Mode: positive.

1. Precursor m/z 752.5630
752.5658 (I=75) C43H79NO7P+ precursor,
750.5539 (I=45),
709.5228 (I=84) C41H74O7P+,
696.4678 (I=75),
695.4690 (I=152),
612.5480 (I=152) C37H75NO3P+,
611.5438 (I=194) C41H71O3+,
572.4807 (I=53) C33H67NO4P+,
571.4741 (I=157) C37H63O4+,
550.4958 (I=46) C31H69NO4P+,
549.4899 (I=69) C35H65O4+,
390.2859 (I=47),
388.2924 (I=49),
387.2939 (I=83),
362.2803 (I=56),
361.2778 (I=172) C23H37O3+,
359.2628 (I=61),
185.0778 (I=66),
184.0754 (I=999) C5H15NO4P+,
164.0091 (I=84),
146.9831 (I=276),
121.1024 (I=56) C9H13+,
86.0995 (I=41)
Identity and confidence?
Tentative composition C43H79NO7P+. Class: Glycerophospholipids. Observed at 9.3 min.

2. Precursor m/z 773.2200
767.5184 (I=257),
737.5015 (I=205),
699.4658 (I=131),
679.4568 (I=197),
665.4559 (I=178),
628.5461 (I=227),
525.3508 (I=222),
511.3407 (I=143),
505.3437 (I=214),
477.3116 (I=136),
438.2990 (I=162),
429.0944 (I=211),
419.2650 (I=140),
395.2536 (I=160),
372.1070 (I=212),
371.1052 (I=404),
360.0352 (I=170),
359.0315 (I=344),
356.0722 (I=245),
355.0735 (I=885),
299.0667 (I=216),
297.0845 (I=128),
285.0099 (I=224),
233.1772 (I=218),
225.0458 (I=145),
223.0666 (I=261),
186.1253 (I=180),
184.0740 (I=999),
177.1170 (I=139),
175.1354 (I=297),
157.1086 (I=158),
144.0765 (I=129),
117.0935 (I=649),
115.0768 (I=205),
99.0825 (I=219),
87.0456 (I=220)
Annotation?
Fragments with one fitting formula: 157.1086 C6H13N4O+, 115.0768 C6H11O2+, 87.0456 C4H7O2+. Formula: undetermined. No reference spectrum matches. Observed at 10.1 min.

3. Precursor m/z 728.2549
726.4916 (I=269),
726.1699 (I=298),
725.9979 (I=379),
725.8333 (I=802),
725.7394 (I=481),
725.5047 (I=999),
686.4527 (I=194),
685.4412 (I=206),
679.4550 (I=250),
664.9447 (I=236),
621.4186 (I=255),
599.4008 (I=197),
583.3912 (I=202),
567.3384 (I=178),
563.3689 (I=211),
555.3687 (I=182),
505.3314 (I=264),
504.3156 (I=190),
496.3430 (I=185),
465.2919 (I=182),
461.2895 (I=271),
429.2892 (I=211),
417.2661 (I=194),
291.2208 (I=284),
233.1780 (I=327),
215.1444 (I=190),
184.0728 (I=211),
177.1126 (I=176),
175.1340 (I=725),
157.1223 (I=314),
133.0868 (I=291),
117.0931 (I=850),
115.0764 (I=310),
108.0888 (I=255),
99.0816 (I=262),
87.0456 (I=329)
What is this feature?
Fragments with one fitting formula: 115.0764 C6H11O2+, 99.0816 C6H11O+, 87.0456 C4H7O2+. Formula: undetermined. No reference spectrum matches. Observed at 10.3 min.

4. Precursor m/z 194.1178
192.1031 (I=999),
174.0928 (I=82),
150.0925 (I=422) C9H12NO+,
149.0835 (I=274) C9H11NO+•,
135.0443 (I=397) C8H7O2+,
134.0598 (I=213) C8H8NO+,
132.0800 (I=42),
108.0803 (I=115),
107.0718 (I=97),
107.0506 (I=182) C7H7O+,
106.0629 (I=50)
Which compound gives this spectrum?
Likely formula C11H15NO2 ([M+H]+, ion C11H16NO2+). Observed at 2.9 min.

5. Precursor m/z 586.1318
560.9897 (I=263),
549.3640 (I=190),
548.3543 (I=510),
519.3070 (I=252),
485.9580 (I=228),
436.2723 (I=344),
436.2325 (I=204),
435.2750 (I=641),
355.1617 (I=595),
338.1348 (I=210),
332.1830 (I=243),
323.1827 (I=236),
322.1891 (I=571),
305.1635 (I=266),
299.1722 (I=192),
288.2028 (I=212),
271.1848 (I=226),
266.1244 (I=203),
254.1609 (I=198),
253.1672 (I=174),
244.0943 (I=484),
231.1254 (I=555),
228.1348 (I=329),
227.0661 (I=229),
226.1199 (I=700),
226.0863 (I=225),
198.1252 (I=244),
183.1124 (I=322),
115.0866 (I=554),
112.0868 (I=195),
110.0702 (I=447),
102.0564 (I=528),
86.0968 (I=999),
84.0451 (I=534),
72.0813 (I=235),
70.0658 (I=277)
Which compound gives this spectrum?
Fragments with one fitting formula: 115.0866 C5H11N2O+, 102.0564 C4H8NO2+, 86.0968 C5H12N+, 84.0451 C4H6NO+, 72.0813 C4H10N+, 70.0658 C4H8N+. Formula: undetermined. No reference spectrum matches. Observed at 3.6 min.

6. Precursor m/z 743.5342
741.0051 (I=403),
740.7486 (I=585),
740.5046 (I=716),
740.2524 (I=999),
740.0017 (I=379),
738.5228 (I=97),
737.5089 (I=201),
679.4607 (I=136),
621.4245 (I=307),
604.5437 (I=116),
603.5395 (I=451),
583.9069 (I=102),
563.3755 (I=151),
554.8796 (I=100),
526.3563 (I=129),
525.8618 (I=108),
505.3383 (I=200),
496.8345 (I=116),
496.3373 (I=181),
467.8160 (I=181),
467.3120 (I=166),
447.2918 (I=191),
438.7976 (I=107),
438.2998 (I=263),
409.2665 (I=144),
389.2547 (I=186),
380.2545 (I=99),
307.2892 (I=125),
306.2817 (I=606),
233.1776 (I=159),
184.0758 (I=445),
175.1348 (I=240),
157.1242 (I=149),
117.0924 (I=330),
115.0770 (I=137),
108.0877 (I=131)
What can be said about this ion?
Fragments with one fitting formula: 157.1242 C9H17O2+, 117.0924 C6H13O2+, 115.0770 C6H11O2+. Formula: undetermined. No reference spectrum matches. Observed at 10.3 min.

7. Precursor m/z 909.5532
909.5561 (I=376) C47H83NaO13P+ precursor,
650.5237 (I=68),
649.5234 (I=147),
629.5483 (I=64),
628.5435 (I=146),
627.5367 (I=155),
604.5393 (I=58),
603.5411 (I=155) C39H71O4+,
341.3064 (I=67) C21H41O3+,
284.0232 (I=65),
283.0202 (I=999) C6H13NaO9P+
Annotation?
Tentatively the lipid PI 38:4 (C47H83O13P, [M+Na]+). Observed at 8.0 min.

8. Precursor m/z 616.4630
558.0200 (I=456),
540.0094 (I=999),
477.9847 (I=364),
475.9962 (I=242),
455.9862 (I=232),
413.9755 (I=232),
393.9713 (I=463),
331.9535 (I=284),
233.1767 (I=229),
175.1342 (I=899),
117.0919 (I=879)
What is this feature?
Composition C30H66NO11+; not identified further. Some main peaks are unassigned, so the spectrum may be mixed. Observed at 5.7 min.

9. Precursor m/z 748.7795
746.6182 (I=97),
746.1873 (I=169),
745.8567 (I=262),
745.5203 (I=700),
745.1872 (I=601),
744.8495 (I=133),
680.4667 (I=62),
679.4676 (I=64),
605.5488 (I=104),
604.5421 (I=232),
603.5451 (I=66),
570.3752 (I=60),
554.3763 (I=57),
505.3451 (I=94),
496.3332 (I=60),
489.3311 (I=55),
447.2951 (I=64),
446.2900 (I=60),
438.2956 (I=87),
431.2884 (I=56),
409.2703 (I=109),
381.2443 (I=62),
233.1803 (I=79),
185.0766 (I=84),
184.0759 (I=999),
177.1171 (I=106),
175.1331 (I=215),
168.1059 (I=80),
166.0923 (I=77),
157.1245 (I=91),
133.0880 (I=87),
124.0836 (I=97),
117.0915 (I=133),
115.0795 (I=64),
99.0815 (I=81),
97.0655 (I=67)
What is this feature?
Fragments with one fitting formula: 99.0815 C6H11O+. Formula: undetermined. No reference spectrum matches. Observed at 10.2 min.

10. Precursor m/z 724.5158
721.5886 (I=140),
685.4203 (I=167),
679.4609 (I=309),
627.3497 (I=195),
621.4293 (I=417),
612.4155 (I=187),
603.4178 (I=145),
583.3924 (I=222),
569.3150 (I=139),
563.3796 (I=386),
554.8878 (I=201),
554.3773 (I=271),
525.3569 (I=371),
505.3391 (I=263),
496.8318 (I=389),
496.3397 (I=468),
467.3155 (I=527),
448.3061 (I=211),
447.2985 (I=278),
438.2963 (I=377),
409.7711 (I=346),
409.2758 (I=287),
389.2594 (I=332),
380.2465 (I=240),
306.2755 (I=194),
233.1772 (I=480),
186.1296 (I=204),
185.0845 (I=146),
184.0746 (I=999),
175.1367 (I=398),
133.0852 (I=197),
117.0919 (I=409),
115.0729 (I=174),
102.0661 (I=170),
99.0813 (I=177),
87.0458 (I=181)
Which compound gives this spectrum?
Precursor loses C2H7N to 679.4609. Fragments with one fitting formula: 102.0661 C3H8N3O+. Formula: undetermined. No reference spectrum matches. Observed at 10.1 min.

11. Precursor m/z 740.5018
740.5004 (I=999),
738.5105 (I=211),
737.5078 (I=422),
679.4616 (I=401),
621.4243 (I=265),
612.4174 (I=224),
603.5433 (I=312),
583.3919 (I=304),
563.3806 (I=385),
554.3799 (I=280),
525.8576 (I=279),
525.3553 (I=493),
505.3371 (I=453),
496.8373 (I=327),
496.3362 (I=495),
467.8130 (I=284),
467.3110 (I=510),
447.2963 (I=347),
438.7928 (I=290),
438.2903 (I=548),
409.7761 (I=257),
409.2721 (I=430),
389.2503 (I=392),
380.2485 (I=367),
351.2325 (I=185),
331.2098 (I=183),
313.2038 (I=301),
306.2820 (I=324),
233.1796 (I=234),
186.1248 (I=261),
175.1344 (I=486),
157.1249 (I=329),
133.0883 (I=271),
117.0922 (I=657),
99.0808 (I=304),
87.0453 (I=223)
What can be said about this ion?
Fragments with one fitting formula: 117.0922 C6H13O2+, 87.0453 C4H7O2+. Formula: undetermined. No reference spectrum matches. Observed at 10.3 min.

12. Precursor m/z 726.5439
680.4755 (I=50),
670.4565 (I=164),
669.4499 (I=332),
589.5576 (I=95) C39H73O3+,
589.5197 (I=117) C38H69O4+,
586.5342 (I=90),
585.5309 (I=183) C39H69O3+,
546.4631 (I=102),
545.4545 (I=273),
524.4804 (I=113),
523.4780 (I=302),
392.2943 (I=141) C20H43NO4P+,
390.2804 (I=93),
367.3236 (I=140) C23H43O3+,
364.2655 (I=115),
362.2773 (I=73),
361.2765 (I=294) C23H37O3+,
340.2944 (I=150),
339.2913 (I=926) C21H39O3+,
338.2776 (I=127),
337.2772 (I=532) C21H37O3+,
307.3008 (I=91) C21H39O+,
279.2724 (I=94),
185.0782 (I=106),
184.0747 (I=999) C5H15NO4P+,
175.1361 (I=67),
164.9933 (I=63),
164.0110 (I=52) C4H7NO4P+,
146.9832 (I=888),
135.1178 (I=69) C10H15+,
121.1012 (I=50) C9H13+,
117.0921 (I=84) C6H13O2+,
109.1019 (I=66) C8H13+,
108.0851 (I=53),
86.0971 (I=68) C5H12N+,
81.0712 (I=49) C6H9+
Which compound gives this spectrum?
Tentative composition C41H77NO7P+. Observed at 9.3 min.

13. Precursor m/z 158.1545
158.1547 (I=999) C9H20NO+ precursor,
140.1437 (I=150) C9H18N+,
123.1182 (I=342) C9H15+,
102.0912 (I=72) C5H12NO+,
95.0858 (I=74) C7H11+,
85.0644 (I=573) C5H9O+,
84.0836 (I=57),
81.0708 (I=308) C6H9+,
58.0674 (I=97)
What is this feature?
[M+H]+ of C9H19NO; best candidate, uncertain: 2,2,6,6-Tetramethyl-4-piperidinol, CC1(C)CC(O)CC(C)(C)N1. Observed at 0.3 min.
Ranked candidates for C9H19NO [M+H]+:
2,2,6,6-Tetramethyl-4-piperidinol, CC1(C)CC(O)CC(C)(C)N1: 54%
6-ethyl-2,2-dimethylpiperidin-4-ol, CCC1CC(O)CC(C)(C)N1: 6%
5-amino-1,3,3-trimethylcyclohexan-1-ol, CC1(C)CC(N)CC(C)(O)C1: 3%
none of these: 37%

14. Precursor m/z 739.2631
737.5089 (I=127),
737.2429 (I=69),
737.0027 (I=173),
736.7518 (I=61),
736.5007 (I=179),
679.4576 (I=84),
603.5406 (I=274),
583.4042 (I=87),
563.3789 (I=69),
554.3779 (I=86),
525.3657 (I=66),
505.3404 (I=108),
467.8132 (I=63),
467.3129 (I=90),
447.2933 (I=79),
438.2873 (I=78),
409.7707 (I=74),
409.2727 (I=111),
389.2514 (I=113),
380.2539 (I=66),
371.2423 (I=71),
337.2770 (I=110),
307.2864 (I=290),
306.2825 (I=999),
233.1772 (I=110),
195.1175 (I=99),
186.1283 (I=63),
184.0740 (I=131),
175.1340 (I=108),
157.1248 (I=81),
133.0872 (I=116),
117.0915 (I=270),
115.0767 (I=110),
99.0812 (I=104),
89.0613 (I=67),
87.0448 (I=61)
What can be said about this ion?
Fragments with one fitting formula: 133.0872 C6H13O3+, 115.0767 C6H11O2+, 89.0613 C4H9O2+, 87.0448 C4H7O2+. Formula: undetermined. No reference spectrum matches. Observed at 10.1 min.

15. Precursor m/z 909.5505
909.5521 (I=344) C47H83NaO13P+ precursor,
650.5209 (I=48),
649.5214 (I=135),
629.5463 (I=72),
628.5424 (I=150),
627.5373 (I=174),
604.5424 (I=45),
603.5394 (I=125),
341.3091 (I=55) C21H41O3+,
284.0230 (I=55),
283.0207 (I=999) C6H13NaO9P+
Which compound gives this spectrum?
Tentatively the lipid PI 38:4 (C47H83O13P, [M+Na]+). Observed at 7.6 min.

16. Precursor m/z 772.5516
769.5993 (I=76),
769.5239 (I=51),
710.5245 (I=147),
710.4784 (I=58) C39H69NO8P+,
709.5038 (I=69),
679.4617 (I=81),
651.4338 (I=55),
629.5470 (I=92),
628.5472 (I=212) C37H75NO4P+,
627.5369 (I=69) C41H71O4+,
621.4163 (I=54) C32H62O9P+,
607.3952 (I=57),
593.3959 (I=64),
482.3138 (I=51),
477.3016 (I=54) C24H46O7P+,
453.7957 (I=57),
453.2962 (I=52),
447.2941 (I=64),
438.2932 (I=65),
424.2746 (I=62) C23H38NO6+,
419.2658 (I=55),
409.2703 (I=94),
380.2516 (I=70),
366.2372 (I=53),
273.1906 (I=51),
233.1775 (I=69) C12H25O4+,
185.0762 (I=70),
184.0748 (I=999) C5H15NO4P+,
175.1336 (I=132) C9H19O3+,
146.9817 (I=71),
133.0853 (I=51),
117.0930 (I=199),
115.0772 (I=77),
108.0861 (I=62),
99.0812 (I=85) C6H11O+,
87.0433 (I=81)
What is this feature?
Likely the lipid PC 34:3;O (C42H78NO9P, [M+H]+). Observed at 10.0 min.

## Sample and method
Instrument: maXis
Run details: method: C18 RP-UHPLC, positive mode, maXis Impact; run type: blank
Data set: FOOD Project - Plate 1
